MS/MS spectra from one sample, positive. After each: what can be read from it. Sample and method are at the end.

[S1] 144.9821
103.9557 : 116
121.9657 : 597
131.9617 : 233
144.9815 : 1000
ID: Likely inorganic or metal-containing ion. Observed at 597 s.

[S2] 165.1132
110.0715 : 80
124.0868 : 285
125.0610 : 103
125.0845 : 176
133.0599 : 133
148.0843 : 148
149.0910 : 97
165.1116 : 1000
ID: Tentative composition C8H13N4+. Observed at 597 s.

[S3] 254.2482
80.9489 : 306
115.9644 : 132
140.0671 : 35
183.1745 : 219 C12H23O+
194.1912 : 141 C13H24N+
195.1784 : 165
195.2104 : 183 C14H27+
212.2365 : 231 C14H30N+
254.2470 : 1000 C16H32NO+ (precursor)
ID: Ion C16H32NO+, likely [M+H]+ of C16H31NO; structure open. This scan alone may not settle the call. Observed at 592 s.
Chance of each structure for C16H31NO [M+H]+: N-[(Z)-tetradec-7-enyl]acetamide, CCCCCCC=CCCCCCCNC(C)=O 0.25; something else 0.75

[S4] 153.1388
95.0839 : 21 C7H11+
97.0773 : 20 C5H9N2+
111.0897 : 31 C6H11N2+
113.1045 : 16
135.0519 : 18
142.9745 : 15
153.1392 : 1000 C9H17N2+ (precursor)
ID: Tentative composition C9H17N2+. Observed at 597 s.

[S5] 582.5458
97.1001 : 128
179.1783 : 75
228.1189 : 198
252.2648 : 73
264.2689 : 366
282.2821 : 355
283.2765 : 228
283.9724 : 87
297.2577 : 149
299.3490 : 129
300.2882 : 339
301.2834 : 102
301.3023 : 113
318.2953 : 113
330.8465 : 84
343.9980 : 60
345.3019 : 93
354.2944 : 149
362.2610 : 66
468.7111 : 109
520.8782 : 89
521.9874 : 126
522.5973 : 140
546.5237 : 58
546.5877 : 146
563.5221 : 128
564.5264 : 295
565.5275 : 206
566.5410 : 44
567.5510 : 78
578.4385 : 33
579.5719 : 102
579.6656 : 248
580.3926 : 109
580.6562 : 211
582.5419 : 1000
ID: The ion is C36H72NO4+. Observed at 578 s.

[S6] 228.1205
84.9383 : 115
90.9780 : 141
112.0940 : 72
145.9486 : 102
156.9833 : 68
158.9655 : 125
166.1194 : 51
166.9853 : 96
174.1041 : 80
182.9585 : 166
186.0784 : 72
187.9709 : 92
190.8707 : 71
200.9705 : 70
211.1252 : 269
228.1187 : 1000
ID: The ion is C9H19NNaO4+. This ion alone may not settle the call. Observed at 596 s.

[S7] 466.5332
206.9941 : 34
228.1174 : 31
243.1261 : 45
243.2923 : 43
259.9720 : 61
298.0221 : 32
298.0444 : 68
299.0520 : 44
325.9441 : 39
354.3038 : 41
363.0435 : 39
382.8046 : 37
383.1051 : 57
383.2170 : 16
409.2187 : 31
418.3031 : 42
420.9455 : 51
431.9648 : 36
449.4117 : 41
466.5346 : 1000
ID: Tentative composition C32H68N+. This scan alone may not settle the call. Observed at 584 s.

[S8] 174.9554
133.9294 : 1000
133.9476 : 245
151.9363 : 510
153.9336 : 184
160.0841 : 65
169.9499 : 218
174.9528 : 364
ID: Likely inorganic or metal-containing ion. Observed at 577 s.

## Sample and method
Source: Homo sapiens
Instrument: maXis
Preparation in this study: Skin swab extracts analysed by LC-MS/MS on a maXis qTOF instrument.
This injection: material: skin swab extract
Data set: skin swabs
